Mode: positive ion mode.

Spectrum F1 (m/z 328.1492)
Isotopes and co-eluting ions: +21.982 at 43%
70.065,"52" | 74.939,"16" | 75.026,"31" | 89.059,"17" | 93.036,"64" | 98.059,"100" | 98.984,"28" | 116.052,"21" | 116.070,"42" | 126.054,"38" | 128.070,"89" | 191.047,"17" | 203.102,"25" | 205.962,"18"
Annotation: Unassigned. RT = 3.5 min Collision energy 35.

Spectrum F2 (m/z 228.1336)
70.065,"64" "C4H8N+ loss of C6H10N2O3" | 72.080,"35" "C4H10N+ loss of C6H8N2O3" | 75.960,"21" | 84.044,"100" "C4H6NO+ loss of C6H12N2O2" | 88.056,"25" | 97.074,"24" | 115.086,"45" "C5H11N2O+ loss of C5H7NO2" | 128.070,"44" "C6H10NO2+ loss of C4H8N2O" | 129.074,"44" | 145.065,"66"
Annotation: Ion formula probably C10H18N3O3+. The spectrum may be mixed. RT = 3.5 min Collision energy 35.

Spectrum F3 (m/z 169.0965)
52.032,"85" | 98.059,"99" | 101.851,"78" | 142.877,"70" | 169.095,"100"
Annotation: Likely formula C8H12N2O2 ([M+H]+, ion C8H13N2O2+). RT = 3.5 min Collision energy 35.

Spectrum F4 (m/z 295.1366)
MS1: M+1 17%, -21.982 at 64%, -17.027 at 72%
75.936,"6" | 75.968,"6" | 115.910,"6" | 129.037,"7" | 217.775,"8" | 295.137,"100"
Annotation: The ion is C11H20N4NaO4+. This ion alone may not settle the call. RT = 3.5 min Collision energy 35.

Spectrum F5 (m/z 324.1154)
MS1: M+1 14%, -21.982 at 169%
97.065,"4" "C6H9O+" | 167.973,"5" | 221.089,"11" "C9H14N2NaO3+ loss of C3H5NO3" | 267.094,"14" "C10H16N2NaO5+ loss of C2H3NO" | 271.149,"4" | 324.115,"100" "C12H19N3NaO6+ (precursor)"
Annotation: Likely formula C12H19N3O6 ([M+Na]+, ion C12H19N3NaO6+). RT = 3.5 min Collision energy 35.
Ranked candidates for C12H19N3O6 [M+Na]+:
Glypromate, NCC(=O)N1CCCC1C(=O)NC(CCC(=O)O)C(=O)O, p=45%
COC(=O)C(CC(=O)O)NC(=O)C1CCCN1C(=O)CN (in silico), p=3%
not listed, p=52%

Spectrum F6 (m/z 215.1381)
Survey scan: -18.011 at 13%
61.039,"67" | 67.054,"34" "C5H7+ loss of C5H12N2O3" | 69.070,"13" "C5H9+ loss of C5H10N2O3" | 71.012,"37" "C3H3O2+ loss of C7H16N2O" | 71.049,"18" "C4H7O+ loss of C6H12N2O2" | 74.096,"20" "C4H12N+ loss of C6H7NO3" | 85.039,"13" "C3H5N2O+ loss of C7H14O2" | 93.069,"15" "C7H9+ loss of C3H10N2O3" | 95.085,"58" "C7H11+ loss of C3H8N2O3" | 98.983,"13" | 109.100,"14" "C8H13+ loss of C2H6N2O3" | 154.122,"25" "C9H16NO+ loss of CH3NO2" | 155.106,"98" "C9H15O2+ loss of CH4N2O" | 215.138,"100" "C10H19N2O3+ (precursor)"
Annotation: Tentatively Dethiobiotin, CC1NC(=O)NC1CCCCCC(=O)O (C10H18N2O3, [M+H]+). RT = 3.5 min Collision energy 35.
Ranked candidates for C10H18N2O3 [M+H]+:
Dethiobiotin, CC1NC(=O)NC1CCCCCC(=O)O, p=57%
not listed, p=43%

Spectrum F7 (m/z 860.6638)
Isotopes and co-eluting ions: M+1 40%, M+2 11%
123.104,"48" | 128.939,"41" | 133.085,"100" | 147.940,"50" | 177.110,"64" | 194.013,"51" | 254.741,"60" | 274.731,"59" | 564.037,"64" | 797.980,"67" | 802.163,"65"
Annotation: Ion formula probably C44H94NO14+. A better scan would help confirm this. Some main peaks are unassigned, so the spectrum may be mixed. RT = 3.5 min Collision energy 35.

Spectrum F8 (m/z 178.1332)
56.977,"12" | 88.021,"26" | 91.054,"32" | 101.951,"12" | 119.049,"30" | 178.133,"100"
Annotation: Tentatively Bethanidine, CN=C(NC)NCc1ccccc1 (C10H15N3, [M+H]+). The spectrum may be mixed. RT = 3.5 min Collision energy 35.

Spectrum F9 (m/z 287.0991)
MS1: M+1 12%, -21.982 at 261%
86.059,"18" "C4H8NO+" | 117.982,"8" | 123.052,"11" "C4H8N2NaO+ loss of C9H8O3" | 124.151,"6" | 150.949,"8" | 151.047,"9" "C5H8N2NaO2+ loss of C8H8O2" | 228.856,"8" | 270.073,"17" "C13H13NNaO4+ loss of NH3" | 287.099,"100" "C13H16N2NaO4+ (precursor)"
Annotation: Tentatively Phenylacetylglutamine, NC(=O)CCC(NC(=O)Cc1ccccc1)C(=O)O (C13H16N2O4, [M+Na]+). RT = 3.5 min Collision energy 35.
Ranked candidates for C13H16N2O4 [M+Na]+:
Phenylacetylglutamine, NC(=O)CCC(NC(=O)Cc1ccccc1)C(=O)O, p=61%
not listed, p=39%

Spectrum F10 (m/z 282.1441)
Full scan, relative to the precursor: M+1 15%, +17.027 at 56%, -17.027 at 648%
70.065,"100" "C4H8N+" | 92.047,"7" | 104.944,"7" | 117.058,"7" | 134.096,"9" "C9H12N+ loss of C4H8N2O4" | 180.960,"8" | 183.076,"11" "C8H11N2O3+ loss of C5H9NO" | 213.088,"7"
Annotation: Ion formula probably C13H20N3O4+. RT = 3.6 min Collision energy 35.

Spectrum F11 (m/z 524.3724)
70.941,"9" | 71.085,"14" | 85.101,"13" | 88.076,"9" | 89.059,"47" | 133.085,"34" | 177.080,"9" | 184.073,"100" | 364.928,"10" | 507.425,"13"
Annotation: No confident match or formula. The spectrum may be mixed. RT = 3.6 min Collision energy 35.

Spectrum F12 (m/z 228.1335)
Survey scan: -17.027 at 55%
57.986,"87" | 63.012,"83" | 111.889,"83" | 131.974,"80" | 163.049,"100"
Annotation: Ion formula probably C10H18N3O3+. A better scan would help confirm this. RT = 3.6 min Collision energy 35.

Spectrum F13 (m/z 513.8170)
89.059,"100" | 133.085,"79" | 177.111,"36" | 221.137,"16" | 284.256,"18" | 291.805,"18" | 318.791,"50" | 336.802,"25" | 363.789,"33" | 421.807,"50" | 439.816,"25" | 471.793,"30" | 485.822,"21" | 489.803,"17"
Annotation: Likely inorganic or metal-containing ion. The spectrum may be mixed. RT = 3.6 min Collision energy 35.

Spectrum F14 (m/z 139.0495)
59.009,"19" | 59.969,"16" | 68.018,"19" | 72.080,"33" | 93.044,"74" "C5H5N2+ loss of CH2O2" | 111.091,"21" | 121.039,"100" "C6H5N2O+ loss of H2O" | 123.091,"26" | 139.050,"32" "C6H7N2O2+ (precursor)"
Annotation: Tentatively Urocanic acid, O=C(O)C=Cc1cnc[nH]1 (C6H6N2O2, [M+H]+). The spectrum may be mixed. RT = 3.6 min Collision energy 35.
Ranked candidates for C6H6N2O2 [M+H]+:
Urocanic acid, O=C(O)C=Cc1cnc[nH]1, p=61%
2-aminonicotinic acid, Nc1ncccc1C(=O)O, p=5%
4-aminonicotinic acid, Nc1ccncc1C(=O)O, p=4%
not listed, p=30%

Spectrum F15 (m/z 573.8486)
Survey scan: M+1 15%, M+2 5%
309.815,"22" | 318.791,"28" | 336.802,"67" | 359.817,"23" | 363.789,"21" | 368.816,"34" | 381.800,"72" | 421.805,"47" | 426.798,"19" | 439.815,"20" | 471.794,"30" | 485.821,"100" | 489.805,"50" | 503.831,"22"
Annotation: Likely inorganic or metal-containing ion. RT = 3.6 min Collision energy 35.

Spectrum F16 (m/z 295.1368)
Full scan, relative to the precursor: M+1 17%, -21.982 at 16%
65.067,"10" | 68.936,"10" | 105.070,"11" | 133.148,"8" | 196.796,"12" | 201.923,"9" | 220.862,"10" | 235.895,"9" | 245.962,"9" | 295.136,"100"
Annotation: The ion is C11H20N4NaO4+. This ion alone may not settle the call. RT = 3.6 min Collision energy 35.

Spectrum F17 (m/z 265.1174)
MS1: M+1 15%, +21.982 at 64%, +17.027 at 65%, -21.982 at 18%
58.049,"12" | 58.070,"12" | 84.044,"56" "C4H6NO+ loss of C9H11NO3" | 91.054,"34" "C7H7+ benzyl/tropylium" | 130.049,"100" "C5H8NO3+ loss of C8H9NO" | 241.814,"12"
Annotation: Likely Phenylacetylglutamine, NC(=O)CCC(NC(=O)Cc1ccccc1)C(=O)O (C13H16N2O4, [M+H]+). A better scan would help confirm this. RT = 3.6 min Collision energy 35.
Ranked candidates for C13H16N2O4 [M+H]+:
Phenylacetylglutamine, NC(=O)CCC(NC(=O)Cc1ccccc1)C(=O)O, p=89%
not listed, p=11%

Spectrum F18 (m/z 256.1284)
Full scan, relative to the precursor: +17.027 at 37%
57.005,"23" | 69.025,"24" | 72.080,"100" "C4H10N+ loss of C7H8N2O4" | 101.022,"22" "C4H5O3+ loss of C7H13N3O" | 139.087,"22" "C7H11N2O+ loss of C4H7NO3" | 235.928,"21"
Annotation: Ion formula probably C11H18N3O4+. RT = 3.6 min Collision energy 35.

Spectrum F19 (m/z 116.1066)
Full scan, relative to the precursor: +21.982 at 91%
55.018,"20" "C3H3O+ loss of C3H11N" | 55.054,"10" "C4H7+ loss of C2H7NO" | 58.065,"59" "C3H8N+ dimethyliminium" | 59.073,"31" | 70.065,"64" "C4H8N+ loss of C2H6O" | 98.060,"26" | 116.106,"100" "C6H14NO+ (precursor)"
Annotation: Likely Acetonyltrimethylammonium, CC(=O)C[N+](C)(C)C (C6H14NO, [M]+). RT = 3.6 min Collision energy 35.
Ranked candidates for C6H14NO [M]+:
Acetonyltrimethylammonium, CC(=O)C[N+](C)(C)C, p=72%
not listed, p=28%

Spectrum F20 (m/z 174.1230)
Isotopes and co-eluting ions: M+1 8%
50.033,"6" | 55.054,"34" "C4H7+ loss of C3H9N3O2" | 57.040,"7" | 63.980,"6" | 73.064,"34" "C4H9O+ loss of C3H7N3O" | 86.060,"8" "C4H8NO+ loss of C3H8N2O" | 87.044,"86" "C4H7O2+ loss of C3H9N3" | 92.035,"6" | 100.075,"15" "C5H10NO+ loss of C2H6N2O" | 106.966,"13" | 115.075,"100" "C6H11O2+ loss of CH5N3" | 124.976,"7" | 166.998,"8" | 174.123,"63" "C7H16N3O2+ (precursor)"
Annotation: Likely formula C7H15N3O2 ([M+H]+, ion C7H16N3O2+). A better scan would help confirm this. RT = 3.7 min Collision energy 35.
Ranked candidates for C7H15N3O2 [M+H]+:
ethyl 4-(diaminomethylideneamino)butanoate, CCOC(=O)CCCNC(=N)N (in silico), p=15%
not listed, p=85%

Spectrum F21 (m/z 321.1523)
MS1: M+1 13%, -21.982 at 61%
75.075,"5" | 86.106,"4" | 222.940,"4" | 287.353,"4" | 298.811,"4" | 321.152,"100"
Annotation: The ion is C13H22N4NaO4+. This ion alone may not settle the call. RT = 3.7 min Collision energy 35.

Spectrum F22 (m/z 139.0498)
83.060,"55" "C4H7N2+ loss of C2O2" | 90.025,"41" | 93.044,"54" "C5H5N2+ loss of CH2O2" | 98.984,"70" | 121.039,"100" "C6H5N2O+ loss of H2O"
Annotation: Likely formula C6H6N2O2 ([M+H]+, ion C6H7N2O2+). The spectrum may be mixed. RT = 3.7 min Collision energy 35.
Ranked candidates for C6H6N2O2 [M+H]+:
Urocanic acid, O=C(O)C=Cc1cnc[nH]1, p=36%
2-aminonicotinic acid, Nc1ncccc1C(=O)O, p=12%
not listed, p=52%

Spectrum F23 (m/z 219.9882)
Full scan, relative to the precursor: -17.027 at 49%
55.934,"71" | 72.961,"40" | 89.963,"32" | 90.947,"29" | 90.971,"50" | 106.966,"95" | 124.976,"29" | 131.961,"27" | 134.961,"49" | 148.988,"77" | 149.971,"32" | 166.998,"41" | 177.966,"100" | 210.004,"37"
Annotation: Likely inorganic or metal-containing ion. RT = 3.7 min Collision energy 35.

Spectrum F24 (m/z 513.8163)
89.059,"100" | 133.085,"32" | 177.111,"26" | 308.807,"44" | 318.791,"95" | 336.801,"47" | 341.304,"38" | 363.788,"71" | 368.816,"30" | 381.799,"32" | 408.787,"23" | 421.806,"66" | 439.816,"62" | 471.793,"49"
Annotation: Likely inorganic or metal-containing ion. The spectrum may be mixed. RT = 3.7 min Collision energy 35.

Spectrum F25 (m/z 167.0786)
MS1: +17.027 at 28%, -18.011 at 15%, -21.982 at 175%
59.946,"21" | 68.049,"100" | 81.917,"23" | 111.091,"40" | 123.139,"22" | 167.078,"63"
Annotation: Unknown. RT = 3.7 min Collision energy 35.

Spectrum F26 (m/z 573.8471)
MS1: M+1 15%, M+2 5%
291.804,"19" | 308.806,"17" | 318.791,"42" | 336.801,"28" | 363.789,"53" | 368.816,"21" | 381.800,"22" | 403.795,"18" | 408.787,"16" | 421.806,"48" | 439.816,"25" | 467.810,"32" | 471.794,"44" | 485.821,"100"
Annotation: Likely inorganic or metal-containing ion. RT = 3.7 min Collision energy 35.

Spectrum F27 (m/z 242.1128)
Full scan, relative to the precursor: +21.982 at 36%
71.070,"15" | 84.080,"23" "C5H10N+ loss of C5H6N2O4" | 111.091,"100" "C6H11N2+ loss of C4H5NO4" | 139.076,"15" | 139.086,"100" "C7H11N2O+ loss of C3H5NO3" | 203.196,"15" | 204.120,"16"
Annotation: Likely formula C10H15N3O4 ([M+H]+, ion C10H16N3O4+). RT = 3.8 min Collision energy 35.

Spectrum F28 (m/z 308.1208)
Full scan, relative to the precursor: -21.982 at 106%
104.860,"14" | 113.994,"13" | 120.080,"17" "C8H10N+ loss of C4H9N2NaO5" | 308.121,"100" "C12H19N3NaO5+ (precursor)"
Annotation: Likely formula C12H19N3O5 ([M+Na]+, ion C12H19N3NaO5+). This ion alone may not settle the call. RT = 3.8 min Collision energy 35.

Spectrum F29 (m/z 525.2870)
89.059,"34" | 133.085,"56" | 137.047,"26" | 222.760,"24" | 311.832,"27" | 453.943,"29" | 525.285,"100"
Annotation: Likely undecaethylene glycol, OCCOCCOCCOCCOCCOCCOCCOCCOCCOCCOCCO (C22H46O12, [M+Na]+). RT = 3.8 min Collision energy 35.

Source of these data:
Organism or sample type: Homo sapiens
MS platform: Obitrap ID-X Tribrid
Clinical group: deceased body donor
Material: tibial bone
Time: 2-10 days (fresh, pre-placement)
Decomposition stage: Fresh
Method: HILIC, positive ESI, metabolomics
Project: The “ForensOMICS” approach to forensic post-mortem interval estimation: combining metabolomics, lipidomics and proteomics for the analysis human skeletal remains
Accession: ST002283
